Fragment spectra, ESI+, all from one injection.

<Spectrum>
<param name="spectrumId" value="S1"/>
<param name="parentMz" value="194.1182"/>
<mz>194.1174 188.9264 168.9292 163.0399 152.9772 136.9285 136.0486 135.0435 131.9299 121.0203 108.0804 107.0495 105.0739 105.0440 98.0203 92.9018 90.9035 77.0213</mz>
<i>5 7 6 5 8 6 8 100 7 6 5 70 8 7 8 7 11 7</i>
<ann>"precursor" "" "" "" "" "" "" "C8H7O2+" "" "" "C7H10N+" "C7H7O+" "" "" "" "" "" ""</ann>
</Spectrum>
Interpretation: The ion is C11H16NO2+. This scan alone may not settle the call. Retention 1.0 min.

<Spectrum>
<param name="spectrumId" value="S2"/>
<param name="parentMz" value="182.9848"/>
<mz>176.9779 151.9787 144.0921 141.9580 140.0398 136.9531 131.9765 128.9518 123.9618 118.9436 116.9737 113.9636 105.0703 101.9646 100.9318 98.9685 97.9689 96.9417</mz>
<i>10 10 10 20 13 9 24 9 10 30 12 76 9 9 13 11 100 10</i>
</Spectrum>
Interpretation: Reads as inorganic or metal-containing ion. Retention 1.1 min.

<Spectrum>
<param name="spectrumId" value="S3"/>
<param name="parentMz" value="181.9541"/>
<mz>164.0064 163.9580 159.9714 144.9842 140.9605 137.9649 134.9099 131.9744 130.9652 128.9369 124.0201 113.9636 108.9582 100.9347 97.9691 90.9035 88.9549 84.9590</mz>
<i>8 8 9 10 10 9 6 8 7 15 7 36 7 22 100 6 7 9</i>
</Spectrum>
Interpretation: Reads as inorganic or metal-containing ion. Retention 1.2 min.

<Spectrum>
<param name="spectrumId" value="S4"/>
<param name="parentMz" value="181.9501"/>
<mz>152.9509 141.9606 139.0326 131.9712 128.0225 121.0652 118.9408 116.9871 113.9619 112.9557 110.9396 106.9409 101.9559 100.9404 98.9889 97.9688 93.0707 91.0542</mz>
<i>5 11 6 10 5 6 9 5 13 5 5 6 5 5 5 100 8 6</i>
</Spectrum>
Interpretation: Reads as inorganic or metal-containing ion. Retention 1.5 min.

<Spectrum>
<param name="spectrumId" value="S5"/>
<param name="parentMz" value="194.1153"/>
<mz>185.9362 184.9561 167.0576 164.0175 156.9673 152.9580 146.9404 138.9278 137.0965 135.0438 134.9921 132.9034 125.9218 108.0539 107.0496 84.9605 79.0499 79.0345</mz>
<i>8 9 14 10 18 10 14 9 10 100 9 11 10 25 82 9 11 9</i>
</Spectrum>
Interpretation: No formula scored well. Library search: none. Retention 1.6 min.

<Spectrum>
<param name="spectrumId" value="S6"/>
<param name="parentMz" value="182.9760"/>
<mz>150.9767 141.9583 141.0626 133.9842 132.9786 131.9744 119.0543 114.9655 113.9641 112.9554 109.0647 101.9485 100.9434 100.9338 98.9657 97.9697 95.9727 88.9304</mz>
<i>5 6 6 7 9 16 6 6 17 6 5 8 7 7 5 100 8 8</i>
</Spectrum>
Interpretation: Reads as inorganic or metal-containing ion. Retention 1.7 min.

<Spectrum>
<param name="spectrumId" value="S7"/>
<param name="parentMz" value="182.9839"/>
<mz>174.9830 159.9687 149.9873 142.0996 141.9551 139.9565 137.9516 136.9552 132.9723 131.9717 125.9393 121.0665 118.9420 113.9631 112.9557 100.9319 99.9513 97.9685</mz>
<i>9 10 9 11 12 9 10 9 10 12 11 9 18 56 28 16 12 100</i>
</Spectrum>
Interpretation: Reads as inorganic or metal-containing ion. Retention 1.7 min.

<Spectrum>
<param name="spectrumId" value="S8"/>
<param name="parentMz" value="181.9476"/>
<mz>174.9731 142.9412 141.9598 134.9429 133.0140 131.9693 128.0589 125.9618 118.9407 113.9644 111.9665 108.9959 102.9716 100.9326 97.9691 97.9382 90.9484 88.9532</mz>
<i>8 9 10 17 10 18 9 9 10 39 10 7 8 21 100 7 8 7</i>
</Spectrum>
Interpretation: Reads as inorganic or metal-containing ion. Retention 1.8 min.

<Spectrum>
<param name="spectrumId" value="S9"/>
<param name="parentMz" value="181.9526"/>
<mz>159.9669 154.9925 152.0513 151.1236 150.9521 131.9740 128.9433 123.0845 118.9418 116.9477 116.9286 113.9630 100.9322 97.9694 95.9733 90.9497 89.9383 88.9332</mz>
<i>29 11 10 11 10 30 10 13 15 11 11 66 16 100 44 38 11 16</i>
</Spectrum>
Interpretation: Reads as inorganic or metal-containing ion. Retention 1.9 min.

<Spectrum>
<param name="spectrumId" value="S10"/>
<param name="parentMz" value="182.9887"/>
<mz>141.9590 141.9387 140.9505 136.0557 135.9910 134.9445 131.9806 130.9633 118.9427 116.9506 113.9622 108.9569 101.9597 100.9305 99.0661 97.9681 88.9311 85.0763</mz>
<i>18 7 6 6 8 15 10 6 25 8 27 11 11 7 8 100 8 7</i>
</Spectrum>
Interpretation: Reads as inorganic or metal-containing ion. Retention 2.0 min.

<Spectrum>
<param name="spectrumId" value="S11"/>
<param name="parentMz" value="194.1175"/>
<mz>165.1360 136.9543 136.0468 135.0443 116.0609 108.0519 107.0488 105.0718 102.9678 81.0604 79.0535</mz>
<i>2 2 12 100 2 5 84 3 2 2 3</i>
<ann>"" "" "" "C8H7O2+" "" "" "C7H7O+" "" "" "" ""</ann>
</Spectrum>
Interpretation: The ion is C11H16NO2+. This scan alone may not settle the call. Retention 2.2 min.

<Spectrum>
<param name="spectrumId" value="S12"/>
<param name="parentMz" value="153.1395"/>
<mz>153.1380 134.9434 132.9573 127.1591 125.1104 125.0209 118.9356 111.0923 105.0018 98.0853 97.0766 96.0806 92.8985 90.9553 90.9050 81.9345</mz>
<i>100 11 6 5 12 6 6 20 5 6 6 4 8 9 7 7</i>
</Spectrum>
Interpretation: Ion formula probably C9H17N2+. Retention 2.3 min.

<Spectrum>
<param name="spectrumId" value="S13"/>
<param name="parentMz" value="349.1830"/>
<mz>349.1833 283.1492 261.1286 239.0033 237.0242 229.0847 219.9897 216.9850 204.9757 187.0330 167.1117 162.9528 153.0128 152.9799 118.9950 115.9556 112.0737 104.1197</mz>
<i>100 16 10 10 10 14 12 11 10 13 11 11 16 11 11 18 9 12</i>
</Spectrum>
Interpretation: Ion formula probably C18H23F2N4O+. This scan alone may not settle the call. Retention 2.4 min.

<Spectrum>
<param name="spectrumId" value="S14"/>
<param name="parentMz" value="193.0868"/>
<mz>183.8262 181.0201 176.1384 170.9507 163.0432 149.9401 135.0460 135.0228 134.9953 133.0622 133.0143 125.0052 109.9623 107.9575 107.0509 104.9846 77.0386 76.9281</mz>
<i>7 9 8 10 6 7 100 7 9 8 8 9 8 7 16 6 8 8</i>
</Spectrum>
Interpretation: The ion is C11H13O3+. This scan alone may not settle the call. Much of the strong signal is not assigned to this ion. Retention 2.5 min.

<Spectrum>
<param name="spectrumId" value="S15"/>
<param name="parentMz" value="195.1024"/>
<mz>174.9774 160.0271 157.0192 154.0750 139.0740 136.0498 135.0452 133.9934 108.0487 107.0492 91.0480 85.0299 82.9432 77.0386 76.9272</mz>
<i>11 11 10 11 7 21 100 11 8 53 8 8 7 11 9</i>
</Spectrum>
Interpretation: The ion is C11H15O3+. This scan alone may not settle the call. Retention 2.5 min.

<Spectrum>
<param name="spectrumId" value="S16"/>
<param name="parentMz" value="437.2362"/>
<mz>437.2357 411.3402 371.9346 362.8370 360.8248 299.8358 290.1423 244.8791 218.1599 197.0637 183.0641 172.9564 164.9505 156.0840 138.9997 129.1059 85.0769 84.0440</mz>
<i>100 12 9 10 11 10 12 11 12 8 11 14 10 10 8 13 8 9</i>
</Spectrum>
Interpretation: Ion formula probably C19H34N4NaO6+. Another ion of the same compound would help confirm this. Retention 2.5 min.

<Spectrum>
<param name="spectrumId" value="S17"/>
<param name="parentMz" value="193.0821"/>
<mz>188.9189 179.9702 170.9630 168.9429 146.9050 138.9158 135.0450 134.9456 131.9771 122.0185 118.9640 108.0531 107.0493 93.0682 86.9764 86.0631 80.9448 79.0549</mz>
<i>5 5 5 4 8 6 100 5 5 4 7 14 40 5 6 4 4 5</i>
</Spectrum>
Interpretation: No formula scored well. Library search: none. Retention 2.5 min.

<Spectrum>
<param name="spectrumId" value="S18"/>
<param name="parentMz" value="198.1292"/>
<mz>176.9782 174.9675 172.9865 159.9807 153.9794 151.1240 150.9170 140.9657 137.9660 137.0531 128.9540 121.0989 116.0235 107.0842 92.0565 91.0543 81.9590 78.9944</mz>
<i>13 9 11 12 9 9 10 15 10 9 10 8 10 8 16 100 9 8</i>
<ann>"" "" "" "" "" "" "" "" "" "" "" "" "" "" "" "C7H7+" "" ""</ann>
</Spectrum>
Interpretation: The ion is C14H16N+. This scan alone may not settle the call. Retention 2.6 min.

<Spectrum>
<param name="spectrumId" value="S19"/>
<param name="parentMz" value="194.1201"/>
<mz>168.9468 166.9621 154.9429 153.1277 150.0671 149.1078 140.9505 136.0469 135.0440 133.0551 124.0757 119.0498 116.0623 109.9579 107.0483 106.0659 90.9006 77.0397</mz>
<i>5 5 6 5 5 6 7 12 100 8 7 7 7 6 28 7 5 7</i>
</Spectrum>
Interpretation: By mass alone: 106.0659 C7H8N+. No formula scored well. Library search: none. Retention 2.8 min.

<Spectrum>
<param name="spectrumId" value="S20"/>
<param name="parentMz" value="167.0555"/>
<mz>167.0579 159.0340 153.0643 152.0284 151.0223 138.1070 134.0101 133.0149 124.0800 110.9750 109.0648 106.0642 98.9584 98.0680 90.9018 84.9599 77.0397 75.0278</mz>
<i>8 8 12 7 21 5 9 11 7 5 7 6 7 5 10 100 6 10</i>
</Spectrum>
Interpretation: Ion formula probably C5H11O6+. This scan alone may not settle the call. Much of the strong signal is not assigned to this ion. Retention 2.9 min.

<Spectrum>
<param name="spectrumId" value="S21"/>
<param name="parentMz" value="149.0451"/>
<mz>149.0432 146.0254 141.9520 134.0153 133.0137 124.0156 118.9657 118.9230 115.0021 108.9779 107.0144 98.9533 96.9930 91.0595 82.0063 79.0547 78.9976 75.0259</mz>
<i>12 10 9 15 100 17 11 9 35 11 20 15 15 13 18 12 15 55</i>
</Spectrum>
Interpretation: Ion formula probably C6H13S2+. Much of the strong signal is not assigned to this ion. Retention 2.9 min.

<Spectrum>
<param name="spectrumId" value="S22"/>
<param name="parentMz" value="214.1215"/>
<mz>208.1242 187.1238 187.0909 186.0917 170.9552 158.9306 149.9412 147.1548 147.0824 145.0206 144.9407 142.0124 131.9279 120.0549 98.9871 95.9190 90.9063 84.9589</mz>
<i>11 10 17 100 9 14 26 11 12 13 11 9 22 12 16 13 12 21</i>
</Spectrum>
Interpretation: Ion formula probably C14H16NO+. This scan alone may not settle the call. Much of the strong signal is not assigned to this ion. Retention 3.0 min.

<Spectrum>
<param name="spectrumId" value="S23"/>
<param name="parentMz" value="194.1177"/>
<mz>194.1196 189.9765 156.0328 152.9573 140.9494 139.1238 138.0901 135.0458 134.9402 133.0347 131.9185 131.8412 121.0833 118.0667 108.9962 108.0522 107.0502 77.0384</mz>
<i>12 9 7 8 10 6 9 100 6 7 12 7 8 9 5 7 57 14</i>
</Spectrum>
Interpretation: The ion is C11H16NO2+. This scan alone may not settle the call. Much of the strong signal is not assigned to this ion. Retention 3.1 min.

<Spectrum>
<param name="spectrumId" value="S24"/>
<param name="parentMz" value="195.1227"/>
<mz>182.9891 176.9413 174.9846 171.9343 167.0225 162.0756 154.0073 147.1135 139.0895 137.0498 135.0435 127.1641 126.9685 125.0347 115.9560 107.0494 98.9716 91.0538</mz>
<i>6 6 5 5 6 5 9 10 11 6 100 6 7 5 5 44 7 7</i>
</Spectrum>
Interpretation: No formula scored well. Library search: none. Retention 3.4 min.

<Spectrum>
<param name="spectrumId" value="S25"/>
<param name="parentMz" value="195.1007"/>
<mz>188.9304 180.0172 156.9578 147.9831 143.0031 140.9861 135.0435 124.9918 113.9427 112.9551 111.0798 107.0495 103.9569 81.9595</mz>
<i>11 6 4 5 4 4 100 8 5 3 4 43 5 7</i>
<ann>"" "" "" "" "" "" "C8H7O2+" "" "" "" "C7H11O+" "C7H7O+" "" ""</ann>
</Spectrum>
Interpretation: C11H15O3+; most likely C11H14O3 as [M+H]+. No structure assigned. This scan alone may not settle the call. Retention 3.4 min.

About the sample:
Mass spectrometer: maXis
Run type: blank
Method: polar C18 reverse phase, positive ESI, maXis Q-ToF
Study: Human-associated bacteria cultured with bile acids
